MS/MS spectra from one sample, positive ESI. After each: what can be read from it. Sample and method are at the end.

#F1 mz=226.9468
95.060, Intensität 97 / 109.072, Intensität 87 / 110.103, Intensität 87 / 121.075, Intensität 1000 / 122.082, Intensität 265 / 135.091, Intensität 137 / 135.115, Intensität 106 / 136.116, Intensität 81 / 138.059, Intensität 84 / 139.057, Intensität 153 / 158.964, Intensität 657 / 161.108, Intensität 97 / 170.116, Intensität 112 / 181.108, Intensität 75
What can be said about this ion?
No confident match or formula. Elutes at 91 s.

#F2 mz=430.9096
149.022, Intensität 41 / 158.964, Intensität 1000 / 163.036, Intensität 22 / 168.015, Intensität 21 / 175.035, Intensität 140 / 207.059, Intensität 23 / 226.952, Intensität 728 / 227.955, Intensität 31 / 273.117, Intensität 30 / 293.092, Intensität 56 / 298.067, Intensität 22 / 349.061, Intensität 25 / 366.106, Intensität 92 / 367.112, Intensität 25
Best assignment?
Probably not a sample metabolite as such: salt cluster ion, C6O6F9Na4+. (p = 0.95). Elutes at 93 s.

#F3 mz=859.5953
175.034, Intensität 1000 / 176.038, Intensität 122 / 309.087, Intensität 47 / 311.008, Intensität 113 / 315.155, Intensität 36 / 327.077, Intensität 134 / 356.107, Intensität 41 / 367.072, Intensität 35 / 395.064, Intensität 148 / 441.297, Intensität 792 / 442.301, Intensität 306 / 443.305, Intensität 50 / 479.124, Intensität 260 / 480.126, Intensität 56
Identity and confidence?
Best ion formula, uncertain: C52H84NaO8+. This scan alone may not settle the call. (p = 0.90). Elutes at 94 s.
Peak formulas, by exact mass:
- 175.034 = C8H8NaO3+
Possible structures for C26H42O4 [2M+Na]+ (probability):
- Diisononyl phthalate, CC(C)CCCCCCOC(=O)c1ccccc1C(=O)OCCCCCCC(C)C 29%
- Dinonyl phthalate, CCCCCCCCCOC(=O)c1ccccc1C(=O)OCCCCCCCCC 5%
- bis(2-ethylheptyl) benzene-1,2-dicarboxylate, CCCCCC(CC)COC(=O)c1ccccc1C(=O)OCC(CC)CCCCC 4%
- bis(2,6-dimethylheptyl) benzene-1,2-dicarboxylate, CC(C)CCCC(C)COC(=O)c1ccccc1C(=O)OCC(C)CCCC(C)C 4%
- Di(2,6-dimethyl-4-heptyl) phthalate, CC(C)CC(CC(C)C)OC(=O)c1ccccc1C(=O)OC(CC(C)C)CC(C)C 3%
- none of these 55%

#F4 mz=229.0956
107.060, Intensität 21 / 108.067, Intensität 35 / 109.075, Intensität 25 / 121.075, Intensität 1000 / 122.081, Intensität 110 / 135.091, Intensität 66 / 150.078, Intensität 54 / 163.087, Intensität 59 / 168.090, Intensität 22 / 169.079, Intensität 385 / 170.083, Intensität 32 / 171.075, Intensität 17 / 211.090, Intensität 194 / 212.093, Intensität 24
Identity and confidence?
Best ion formula, uncertain: C13H13N2O2+. (p = 0.63). Elutes at 97 s.
Peak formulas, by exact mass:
- 121.075 = C7H9N2+ (loss of C6H4O2)
- 163.087 = C9H11N2O+ (loss of C4H2O)

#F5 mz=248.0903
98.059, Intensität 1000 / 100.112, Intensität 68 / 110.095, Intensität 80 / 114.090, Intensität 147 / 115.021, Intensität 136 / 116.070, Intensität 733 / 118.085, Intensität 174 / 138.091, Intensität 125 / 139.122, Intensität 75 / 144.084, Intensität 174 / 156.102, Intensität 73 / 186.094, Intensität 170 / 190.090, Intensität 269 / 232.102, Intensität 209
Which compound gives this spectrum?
Candidate ion formulas, none certain: C13H14NO4+, score 0.78. The first would be C13H13NO4 as [M+H]+. If C13H14NO4+: fragments: 116.070 C5H10NO2+, 98.059 C5H8NO+. Elutes at 100 s.

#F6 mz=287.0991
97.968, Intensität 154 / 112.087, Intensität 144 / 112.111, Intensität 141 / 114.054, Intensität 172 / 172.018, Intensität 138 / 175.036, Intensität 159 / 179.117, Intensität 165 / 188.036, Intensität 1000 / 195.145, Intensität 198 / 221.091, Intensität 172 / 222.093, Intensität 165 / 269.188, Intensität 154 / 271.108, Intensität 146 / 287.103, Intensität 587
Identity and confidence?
Low-mass fragments fit 112.111 C7H14N+. Candidate ion formulas, none certain: C15H15N2O4+, score 0.12. Elutes at 101 s.

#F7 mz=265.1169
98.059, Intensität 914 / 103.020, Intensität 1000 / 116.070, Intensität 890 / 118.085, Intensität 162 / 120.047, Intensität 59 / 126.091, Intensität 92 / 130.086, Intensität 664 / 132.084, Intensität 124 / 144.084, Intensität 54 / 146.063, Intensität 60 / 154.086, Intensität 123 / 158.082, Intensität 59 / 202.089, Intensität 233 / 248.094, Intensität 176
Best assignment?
Best ion formula, uncertain: C10H21N2O4S+. This scan alone may not settle the call. (p = 0.60). Elutes at 102 s.
Peak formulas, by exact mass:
- 98.059 = C5H8NO+ (loss of C5H13NO3S)
- 103.020 = C4H7OS+ (loss of C6H14N2O3)
- 116.070 = C5H10NO2+ (loss of C5H11NO2S)
- 118.085 = C5H12NO2+ (loss of C5H9NO2S)
- 120.047 = C4H10NOS+ (loss of C6H11NO3)
- 126.091 = C7H12NO+ (loss of C3H9NO3S)
- 130.086 = C6H12NO2+ (loss of C4H9NO2S)
- 132.084 = C6H14NS+ (loss of C4H7NO4)
- 144.084 = C7H14NS+ (loss of C3H7NO4)
- 146.063 = C6H12NOS+ (loss of C4H9NO3)
- 154.086 = C8H12NO2+ (loss of C2H9NO2S)
- 158.082 = C7H12NO3+ (loss of C3H9NOS)
- 202.089 = C9H16NO2S+ (loss of CH5NO2)
- 248.094 = C10H18NO4S+ (loss of NH3)

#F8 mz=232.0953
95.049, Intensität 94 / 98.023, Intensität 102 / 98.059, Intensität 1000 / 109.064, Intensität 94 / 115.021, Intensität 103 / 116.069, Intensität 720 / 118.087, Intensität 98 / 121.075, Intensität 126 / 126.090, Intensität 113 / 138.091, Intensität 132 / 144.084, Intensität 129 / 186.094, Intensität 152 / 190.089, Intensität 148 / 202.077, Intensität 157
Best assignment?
Best ion formula, uncertain: C13H14NO3+. (p = 0.60). Elutes at 113 s.
Peak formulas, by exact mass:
- 95.049 = C6H7O+ (loss of C7H7NO2)
- 98.023 = C4H4NO2+ (loss of C9H10O)
- 98.059 = C5H8NO+ (loss of C8H6O2)
- 109.064 = C7H9O+ (loss of C6H5NO2)
- 116.069 = C5H10NO2+ (loss of C8H4O)

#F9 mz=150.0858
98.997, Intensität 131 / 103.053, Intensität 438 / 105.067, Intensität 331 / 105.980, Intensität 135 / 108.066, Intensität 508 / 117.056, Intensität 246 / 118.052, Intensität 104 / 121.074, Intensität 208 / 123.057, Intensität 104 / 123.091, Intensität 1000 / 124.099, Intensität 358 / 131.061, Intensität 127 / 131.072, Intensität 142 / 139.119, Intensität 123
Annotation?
No confident match or formula. Elutes at 115 s.

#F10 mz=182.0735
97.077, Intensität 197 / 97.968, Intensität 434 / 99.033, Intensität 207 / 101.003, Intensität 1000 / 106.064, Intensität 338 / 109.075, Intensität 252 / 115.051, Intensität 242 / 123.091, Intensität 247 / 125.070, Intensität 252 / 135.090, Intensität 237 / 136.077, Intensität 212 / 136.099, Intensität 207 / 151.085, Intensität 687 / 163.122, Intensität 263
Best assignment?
Unknown. Elutes at 116 s.

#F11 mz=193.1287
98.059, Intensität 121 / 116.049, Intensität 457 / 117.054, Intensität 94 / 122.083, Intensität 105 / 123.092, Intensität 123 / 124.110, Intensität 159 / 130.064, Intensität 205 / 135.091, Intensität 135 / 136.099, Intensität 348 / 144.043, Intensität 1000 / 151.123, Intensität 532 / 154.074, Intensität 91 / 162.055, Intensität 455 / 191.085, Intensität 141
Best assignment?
No confident match or formula. Elutes at 120 s.

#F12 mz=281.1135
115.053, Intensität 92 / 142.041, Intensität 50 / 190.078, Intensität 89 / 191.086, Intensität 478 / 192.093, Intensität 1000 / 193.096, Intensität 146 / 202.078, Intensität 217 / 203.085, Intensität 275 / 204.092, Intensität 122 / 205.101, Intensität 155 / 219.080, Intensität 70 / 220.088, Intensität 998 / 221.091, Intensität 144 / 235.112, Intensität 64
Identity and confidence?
Best ion formula, uncertain: C13H17N2O5+. This scan alone may not settle the call. Much of the strong signal is not assigned to this ion. Elutes at 120 s.

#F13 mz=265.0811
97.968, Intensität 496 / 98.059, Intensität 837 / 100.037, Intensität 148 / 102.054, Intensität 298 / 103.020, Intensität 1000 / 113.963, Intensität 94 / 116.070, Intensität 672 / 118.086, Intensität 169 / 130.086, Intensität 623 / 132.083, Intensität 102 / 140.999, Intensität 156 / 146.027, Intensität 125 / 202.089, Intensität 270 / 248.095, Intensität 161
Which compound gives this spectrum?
Low-mass fragments fit 118.086 C5H12NO2+, 116.070 C5H10NO2+, 102.054 C4H8NO2+. Elutes at 121 s.

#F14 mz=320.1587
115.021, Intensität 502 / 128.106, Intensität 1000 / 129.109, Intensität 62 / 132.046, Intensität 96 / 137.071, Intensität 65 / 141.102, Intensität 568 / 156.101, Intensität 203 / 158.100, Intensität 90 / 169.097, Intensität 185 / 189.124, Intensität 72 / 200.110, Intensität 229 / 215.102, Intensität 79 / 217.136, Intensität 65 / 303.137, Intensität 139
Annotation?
Best ion formula, uncertain: C13H26N3O4S+. (p = 0.59). Elutes at 144 s.
Peak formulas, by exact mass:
- 115.021 = C5H7OS+
- 128.106 = C7H14NO+ (loss of C6H12N2O3S)
- 132.046 = C5H10NOS+ (loss of C8H16N2O3)
- 137.071 = C7H9N2O+ (loss of C6H17NO3S)
- 141.102 = C7H13N2O+ (loss of C6H13NO3S)
- 156.101 = C8H14NO2+ (loss of C5H12N2O2S)
- 158.100 = C8H16NS+ (loss of C5H10N2O4)
- 169.097 = C8H13N2O2+ (loss of C5H13NO2S)
- 189.124 = C8H17N2O3+ (loss of C5H9NOS)
- 200.110 = C10H18NOS+ (loss of C3H8N2O3)
- 215.102 = C9H15N2O4+ (loss of C4H11NS)
- 217.136 = C10H21N2OS+ (loss of C3H5NO3)
- 303.137 = C13H23N2O4S+ (loss of NH3)

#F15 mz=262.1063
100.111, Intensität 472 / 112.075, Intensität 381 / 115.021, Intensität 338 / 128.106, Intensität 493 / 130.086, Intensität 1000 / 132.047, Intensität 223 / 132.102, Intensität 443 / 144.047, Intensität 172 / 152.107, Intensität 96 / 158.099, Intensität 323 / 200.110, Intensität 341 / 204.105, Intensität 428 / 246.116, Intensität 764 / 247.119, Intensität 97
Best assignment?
Low-mass fragments fit 100.111 C6H14N+. Candidate ion formulas, none certain: C11H20NO4S+, score 0.15. Elutes at 209 s.

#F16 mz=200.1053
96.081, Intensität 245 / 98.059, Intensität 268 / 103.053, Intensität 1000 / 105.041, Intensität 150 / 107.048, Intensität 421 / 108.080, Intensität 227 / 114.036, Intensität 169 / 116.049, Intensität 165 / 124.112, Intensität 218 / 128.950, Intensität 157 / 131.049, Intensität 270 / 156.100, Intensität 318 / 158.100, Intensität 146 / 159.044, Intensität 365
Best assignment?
Low-mass fragments fit 124.112 C8H14N+, 96.081 C6H10N+. Elutes at 220 s.

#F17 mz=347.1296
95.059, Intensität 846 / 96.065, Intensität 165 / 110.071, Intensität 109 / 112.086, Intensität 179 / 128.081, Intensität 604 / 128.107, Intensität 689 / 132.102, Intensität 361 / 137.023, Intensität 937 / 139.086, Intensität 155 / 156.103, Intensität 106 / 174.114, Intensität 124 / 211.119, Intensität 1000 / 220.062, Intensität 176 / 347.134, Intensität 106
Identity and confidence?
C16H19N4O5+; most likely C16H18N4O5 as [M+H]+. No structure assigned. (p = 0.86). Elutes at 227 s.
Peak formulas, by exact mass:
- 95.059 = C5H7N2+
- 110.071 = C5H8N3+
- 112.086 = C5H10N3+
- 128.081 = C5H10N3O+
- 128.107 = C7H14NO+
- 132.102 = C6H14NO2+
- 137.023 = C7H5O3+
- 139.086 = C7H11N2O+
- 211.119 = C9H15N4O2+ (loss of C7H4O3)
- 347.134 = C16H19N4O5+ precursor
Possible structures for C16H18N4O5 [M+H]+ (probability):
- CC1OC(c2cccc(O)c2O)=NC1C(=O)N(O)CCc1c[nH]cn1 30%
- OPV, CC1ON(CCc2cnc[nH]2)C(=O)C1NC(=O)c1cccc(O)c1O 23%
- none of these 47%

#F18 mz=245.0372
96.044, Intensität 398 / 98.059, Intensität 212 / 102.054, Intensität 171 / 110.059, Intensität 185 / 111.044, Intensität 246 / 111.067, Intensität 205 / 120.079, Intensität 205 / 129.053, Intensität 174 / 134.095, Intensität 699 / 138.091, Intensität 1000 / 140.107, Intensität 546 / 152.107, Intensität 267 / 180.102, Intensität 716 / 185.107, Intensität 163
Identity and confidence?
Low-mass fragments fit 102.054 C4H8NO2+. Elutes at 234 s.

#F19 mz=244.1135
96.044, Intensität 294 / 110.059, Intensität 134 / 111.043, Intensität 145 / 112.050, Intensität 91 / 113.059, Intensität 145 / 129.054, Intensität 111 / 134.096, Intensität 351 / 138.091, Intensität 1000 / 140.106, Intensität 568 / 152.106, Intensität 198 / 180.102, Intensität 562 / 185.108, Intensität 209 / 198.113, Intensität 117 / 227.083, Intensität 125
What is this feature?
Best ion formula, uncertain: C11H18NO5+. The call may need more than this one scan. (p = 0.68). Elutes at 237 s.
Peak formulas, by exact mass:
- 96.044 = C5H6NO+ (loss of C6H12O4)
- 110.059 = C6H8NO+ (loss of C5H10O4)
- 111.043 = C6H7O2+ (loss of C5H11NO3)
- 113.059 = C6H9O2+ (loss of C5H9NO3)
- 129.054 = C6H9O3+ (loss of C5H9NO2)
- 134.096 = C9H12N+ (loss of C2H6O5)
- 138.091 = C8H12NO+ (loss of C3H6O4)
- 140.106 = C8H14NO+ (loss of C3H4O4)
- 152.106 = C9H14NO+ (loss of C2H4O4)
- 180.102 = C10H14NO2+ (loss of CH2O2 + H2O)
- 198.113 = C10H16NO3+ (loss of CH2O2)

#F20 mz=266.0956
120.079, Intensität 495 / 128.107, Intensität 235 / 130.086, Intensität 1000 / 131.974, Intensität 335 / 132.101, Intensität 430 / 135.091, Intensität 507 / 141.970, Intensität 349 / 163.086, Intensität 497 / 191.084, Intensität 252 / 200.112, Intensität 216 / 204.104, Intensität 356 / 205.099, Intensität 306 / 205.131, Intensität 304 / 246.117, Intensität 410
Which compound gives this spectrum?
Candidate ion formulas, none certain: C12H16N3O2S+, score 0.11. Elutes at 238 s.

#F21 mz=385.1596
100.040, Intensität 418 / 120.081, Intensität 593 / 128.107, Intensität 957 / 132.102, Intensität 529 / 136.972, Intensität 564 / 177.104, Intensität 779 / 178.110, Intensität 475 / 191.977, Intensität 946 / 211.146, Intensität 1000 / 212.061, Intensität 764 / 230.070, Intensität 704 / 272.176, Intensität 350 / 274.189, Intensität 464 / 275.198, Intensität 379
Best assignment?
Low-mass fragments fit 100.040 C4H6NO2+. Candidate ion formulas, none certain: C18H29N2O3S2+, score 0.13. Elutes at 244 s.

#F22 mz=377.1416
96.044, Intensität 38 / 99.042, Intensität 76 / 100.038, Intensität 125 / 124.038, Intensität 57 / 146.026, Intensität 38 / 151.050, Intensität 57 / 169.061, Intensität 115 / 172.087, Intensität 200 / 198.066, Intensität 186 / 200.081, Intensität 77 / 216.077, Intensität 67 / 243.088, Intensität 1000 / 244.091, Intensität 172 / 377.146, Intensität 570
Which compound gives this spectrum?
Likely Riboflavin, Cc1cc2nc3c(=O)[nH]c(=O)nc-3n(CC(O)C(O)C(O)CO)c2cc1C (C17H20N4O6, [M+H]+). (p = 0.89). Elutes at 247 s.
Peak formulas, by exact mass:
- 99.042 = C5H7O2+
- 100.038 = C4H6NO2+
- 124.038 = C6H6NO2+
- 151.050 = C7H7N2O2+
- 169.061 = C7H9N2O3+
- 172.087 = C10H10N3+
- 200.081 = C11H10N3O+ (loss of C6H11NO5)
- 216.077 = C11H10N3O2+ (loss of C6H11NO4)
- 377.146 = C17H21N4O6+ precursor
Possible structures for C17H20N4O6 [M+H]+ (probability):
- Riboflavin, Cc1cc2nc3c(=O)[nH]c(=O)nc-3n(CC(O)C(O)C(O)CO)c2cc1C 89%
- none of these 11%

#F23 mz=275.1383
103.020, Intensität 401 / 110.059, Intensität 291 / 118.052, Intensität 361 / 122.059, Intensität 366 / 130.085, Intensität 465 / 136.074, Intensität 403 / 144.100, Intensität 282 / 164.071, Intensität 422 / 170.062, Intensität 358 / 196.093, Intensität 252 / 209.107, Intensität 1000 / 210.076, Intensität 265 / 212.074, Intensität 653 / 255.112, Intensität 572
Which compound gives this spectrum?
No annotation. Elutes at 248 s.

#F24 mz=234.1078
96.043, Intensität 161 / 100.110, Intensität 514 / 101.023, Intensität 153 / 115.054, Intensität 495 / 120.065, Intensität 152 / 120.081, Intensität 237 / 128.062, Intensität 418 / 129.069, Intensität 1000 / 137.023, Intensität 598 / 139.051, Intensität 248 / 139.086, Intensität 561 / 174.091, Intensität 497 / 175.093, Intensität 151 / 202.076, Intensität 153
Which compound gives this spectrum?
Low-mass fragments fit 100.110 C6H14N+. Elutes at 248 s.

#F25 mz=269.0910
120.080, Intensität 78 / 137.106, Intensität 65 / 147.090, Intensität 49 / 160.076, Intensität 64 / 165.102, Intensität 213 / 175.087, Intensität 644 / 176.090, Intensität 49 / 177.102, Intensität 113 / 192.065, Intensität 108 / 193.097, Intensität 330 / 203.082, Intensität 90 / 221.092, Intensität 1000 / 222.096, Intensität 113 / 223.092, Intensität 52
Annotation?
Candidate ion formulas, none certain: C15H13N2O3+, score 0.69. If C15H13N2O3+: fragments: 203.082 C11H11N2O2+, 192.065 C10H10NO3+, 160.076 C10H10NO+. Elutes at 249 s.

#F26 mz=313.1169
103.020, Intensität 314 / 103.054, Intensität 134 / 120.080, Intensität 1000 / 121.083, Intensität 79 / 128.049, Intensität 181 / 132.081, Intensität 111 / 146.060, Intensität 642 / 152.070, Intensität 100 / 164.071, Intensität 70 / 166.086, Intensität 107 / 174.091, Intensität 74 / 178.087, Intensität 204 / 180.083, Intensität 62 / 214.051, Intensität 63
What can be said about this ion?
C14H21N2O4S+; most likely C14H20N2O4S as [M+H]+. No structure assigned. (p = 0.77). Elutes at 252 s.
Peak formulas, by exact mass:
- 103.020 = C4H7OS+
- 103.054 = C8H7+
- 120.080 = C8H10N+ (loss of C6H11NO4S)
- 128.049 = C9H6N+ (loss of C5H15NO4S)
- 132.081 = C9H10N+ (loss of C5H11NO4S)
- 146.060 = C9H8NO+ (loss of C5H13NO3S)
- 152.070 = C8H10NO2+ (loss of C6H11NO2S)
- 164.071 = C9H10NO2+ (loss of C5H11NO2S)
- 166.086 = C9H12NO2+ (loss of C5H9NO2S)
- 174.091 = C11H12NO+ (loss of C3H9NO3S)
- 180.083 = C10H14NS+ (loss of C4H7NO4)
- 214.051 = C9H12NO3S+ (loss of C5H9NO)
Possible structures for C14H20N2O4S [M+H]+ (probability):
- CSCC(N)C(O)C(=O)NC(Cc1ccccc1)C(=O)O (in silico) 10%
- none of these 90%

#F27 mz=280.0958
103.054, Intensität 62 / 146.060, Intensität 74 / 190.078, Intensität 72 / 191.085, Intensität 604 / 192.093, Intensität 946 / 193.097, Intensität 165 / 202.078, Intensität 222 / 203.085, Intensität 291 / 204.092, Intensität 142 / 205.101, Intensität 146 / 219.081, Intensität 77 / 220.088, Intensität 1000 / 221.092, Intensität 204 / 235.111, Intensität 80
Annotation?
Probably not a sample metabolite as such: calcium adduct ion, CaC13H20O4+. (p = 0.60). Elutes at 257 s.

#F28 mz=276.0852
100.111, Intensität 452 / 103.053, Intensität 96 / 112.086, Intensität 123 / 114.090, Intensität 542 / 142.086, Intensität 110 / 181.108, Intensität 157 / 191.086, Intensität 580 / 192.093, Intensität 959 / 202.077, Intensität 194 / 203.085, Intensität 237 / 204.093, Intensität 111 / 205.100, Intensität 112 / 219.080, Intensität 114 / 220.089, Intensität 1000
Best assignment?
No annotation. Elutes at 259 s.

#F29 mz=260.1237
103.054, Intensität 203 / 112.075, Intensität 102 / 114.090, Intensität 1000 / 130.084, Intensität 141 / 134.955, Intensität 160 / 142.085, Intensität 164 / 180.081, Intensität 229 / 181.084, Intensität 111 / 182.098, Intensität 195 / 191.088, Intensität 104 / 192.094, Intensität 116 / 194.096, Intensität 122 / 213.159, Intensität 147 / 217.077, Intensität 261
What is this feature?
Low-mass fragments fit 103.054 C8H7+. Candidate ion formulas, none certain: C15H18NO3+, score 0.31. Elutes at 260 s.

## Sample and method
Organism: Photorhabdus or Xenorhabdus
Instrument: impact
Preparation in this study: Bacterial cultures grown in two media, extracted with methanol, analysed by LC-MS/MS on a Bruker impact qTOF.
Extract: methanol
Material: bacterial culture extract
Method: Bruker impact qTOF LC-MS/MS
Project: PhotoXeno Thai screen
Tags: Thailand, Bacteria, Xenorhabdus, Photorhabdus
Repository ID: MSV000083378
